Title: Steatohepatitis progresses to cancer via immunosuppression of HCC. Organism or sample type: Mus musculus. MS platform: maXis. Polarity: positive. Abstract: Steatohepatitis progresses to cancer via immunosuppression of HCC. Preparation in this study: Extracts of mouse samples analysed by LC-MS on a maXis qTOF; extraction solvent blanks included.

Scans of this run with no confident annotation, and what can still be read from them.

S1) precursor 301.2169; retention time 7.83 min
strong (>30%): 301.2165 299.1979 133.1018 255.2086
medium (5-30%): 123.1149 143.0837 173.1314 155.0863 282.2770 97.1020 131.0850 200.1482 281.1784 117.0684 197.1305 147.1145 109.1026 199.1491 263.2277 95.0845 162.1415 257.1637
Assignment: Tentative composition C20H29O2+.

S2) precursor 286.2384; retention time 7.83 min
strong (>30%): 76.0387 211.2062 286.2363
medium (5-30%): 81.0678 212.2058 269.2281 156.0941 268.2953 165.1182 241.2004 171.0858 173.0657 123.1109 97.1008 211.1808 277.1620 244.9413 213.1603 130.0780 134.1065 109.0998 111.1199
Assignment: [M+H]+ of C16H31NO3; a weak lead is Gly-C14:0, CCCCCCCCCCCCCC(=O)NCC(=O)O or something close to it. (p = 0.57).
Peak assignments: 76.0387 C2H6NO2+ | 97.1008 C7H13+ | 211.2062 C14H27O+ | 286.2363 precursor
Candidates for C16H31NO3 [M+H]+, with the chance of each: Gly-C14:0, CCCCCCCCCCCCCC(=O)NCC(=O)O 0.57 | not listed 0.43

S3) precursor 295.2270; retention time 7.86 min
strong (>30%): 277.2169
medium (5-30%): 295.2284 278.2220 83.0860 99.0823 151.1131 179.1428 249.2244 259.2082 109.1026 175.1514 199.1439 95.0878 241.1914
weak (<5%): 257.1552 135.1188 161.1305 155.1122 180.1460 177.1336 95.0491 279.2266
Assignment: Likely formula C18H30O3 ([M+H]+, ion C18H31O3+). (p = 0.88).
Peak assignments: 83.0860 C6H11+ | 95.0491 C6H7O+ | 179.1428 C12H19O+ | 277.2169 C18H29O2+ | 295.2284 precursor
